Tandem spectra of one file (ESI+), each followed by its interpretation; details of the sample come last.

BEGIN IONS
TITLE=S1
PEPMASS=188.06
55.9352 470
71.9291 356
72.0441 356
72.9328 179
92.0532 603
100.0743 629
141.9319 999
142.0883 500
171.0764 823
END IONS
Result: Likely inorganic or metal-containing ion. A better scan would help confirm this. (p = 0.78). Eluted at 81 s.

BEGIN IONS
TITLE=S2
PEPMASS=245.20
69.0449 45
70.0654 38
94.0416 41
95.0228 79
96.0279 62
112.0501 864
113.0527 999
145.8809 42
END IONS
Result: Likely inorganic or metal-containing ion. A better scan would help confirm this. (p = 0.78). Eluted at 80 s.

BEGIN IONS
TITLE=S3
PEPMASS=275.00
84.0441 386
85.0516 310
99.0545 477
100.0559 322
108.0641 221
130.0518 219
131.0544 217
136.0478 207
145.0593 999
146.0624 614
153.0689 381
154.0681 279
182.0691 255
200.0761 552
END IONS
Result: Likely inorganic or metal-containing ion. A better scan would help confirm this. (p = 0.78). Eluted at 80 s.

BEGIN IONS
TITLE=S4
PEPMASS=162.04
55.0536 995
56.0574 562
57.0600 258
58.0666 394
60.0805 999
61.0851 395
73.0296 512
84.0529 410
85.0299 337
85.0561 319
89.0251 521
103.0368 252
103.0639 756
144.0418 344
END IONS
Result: No formula scored well. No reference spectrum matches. Eluted at 81 s.

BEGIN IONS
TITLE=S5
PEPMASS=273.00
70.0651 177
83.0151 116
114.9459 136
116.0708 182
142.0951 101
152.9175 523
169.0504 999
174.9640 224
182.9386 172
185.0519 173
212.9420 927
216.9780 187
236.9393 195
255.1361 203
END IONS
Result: Likely inorganic or metal-containing ion. A better scan would help confirm this. (p = 0.78). Eluted at 80 s.

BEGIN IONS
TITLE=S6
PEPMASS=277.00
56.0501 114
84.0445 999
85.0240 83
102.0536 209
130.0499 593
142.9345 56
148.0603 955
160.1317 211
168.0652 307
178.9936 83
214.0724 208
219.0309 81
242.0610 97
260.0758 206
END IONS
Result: Likely inorganic or metal-containing ion. A better scan would help confirm this. (p = 0.78). Eluted at 79 s.

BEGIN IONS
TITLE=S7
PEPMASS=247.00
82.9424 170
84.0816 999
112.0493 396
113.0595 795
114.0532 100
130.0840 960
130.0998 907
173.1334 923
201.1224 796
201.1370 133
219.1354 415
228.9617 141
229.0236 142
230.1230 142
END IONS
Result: Likely inorganic or metal-containing ion. A better scan would help confirm this. (p = 0.78). Eluted at 80 s.

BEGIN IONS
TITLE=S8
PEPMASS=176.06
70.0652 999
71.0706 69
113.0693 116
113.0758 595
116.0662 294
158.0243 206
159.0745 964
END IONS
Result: Likely inorganic or metal-containing ion. A better scan would help confirm this. (p = 0.78). Eluted at 81 s.

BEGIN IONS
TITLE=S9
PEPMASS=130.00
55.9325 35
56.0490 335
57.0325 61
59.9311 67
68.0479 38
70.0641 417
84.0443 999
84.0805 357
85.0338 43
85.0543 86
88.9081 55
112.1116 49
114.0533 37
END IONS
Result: Likely inorganic or metal-containing ion. A better scan would help confirm this. (p = 0.78). Eluted at 80 s.

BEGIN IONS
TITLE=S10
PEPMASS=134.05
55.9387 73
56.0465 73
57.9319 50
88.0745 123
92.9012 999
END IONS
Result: Likely inorganic or metal-containing ion. A better scan would help confirm this. (p = 0.78). Eluted at 81 s.

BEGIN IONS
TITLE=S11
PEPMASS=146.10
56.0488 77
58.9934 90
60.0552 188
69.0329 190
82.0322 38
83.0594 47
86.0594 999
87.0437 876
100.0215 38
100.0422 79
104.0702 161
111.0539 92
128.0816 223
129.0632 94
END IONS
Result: Likely inorganic or metal-containing ion. A better scan would help confirm this. (p = 0.78). Eluted at 81 s.

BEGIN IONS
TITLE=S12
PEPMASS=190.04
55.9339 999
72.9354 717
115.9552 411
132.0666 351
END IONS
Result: Likely inorganic or metal-containing ion. A better scan would help confirm this. (p = 0.78). Eluted at 81 s.

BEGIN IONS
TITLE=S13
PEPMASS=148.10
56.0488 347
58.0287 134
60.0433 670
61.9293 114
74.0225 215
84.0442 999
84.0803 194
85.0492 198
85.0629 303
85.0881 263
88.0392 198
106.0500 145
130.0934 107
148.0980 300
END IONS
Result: Likely inorganic or metal-containing ion. A better scan would help confirm this. (p = 0.78). Eluted at 81 s.

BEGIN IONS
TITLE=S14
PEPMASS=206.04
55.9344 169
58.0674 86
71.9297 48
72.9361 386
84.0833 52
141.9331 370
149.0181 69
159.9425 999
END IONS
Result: Likely inorganic or metal-containing ion. (p = 0.80). Eluted at 81 s.

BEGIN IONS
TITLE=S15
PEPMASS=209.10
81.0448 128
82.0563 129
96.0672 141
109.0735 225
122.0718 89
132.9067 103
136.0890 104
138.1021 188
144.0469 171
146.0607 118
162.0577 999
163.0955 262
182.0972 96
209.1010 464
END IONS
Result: Likely inorganic or metal-containing ion. A better scan would help confirm this. (p = 0.78). Eluted at 80 s.

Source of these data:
Sample origin: Mus musculus
Mass spectrometer: ABI Sciex 5600 TripleTOF
Material: serum
Treatment: none (chow diet)
Genotype: wild type
This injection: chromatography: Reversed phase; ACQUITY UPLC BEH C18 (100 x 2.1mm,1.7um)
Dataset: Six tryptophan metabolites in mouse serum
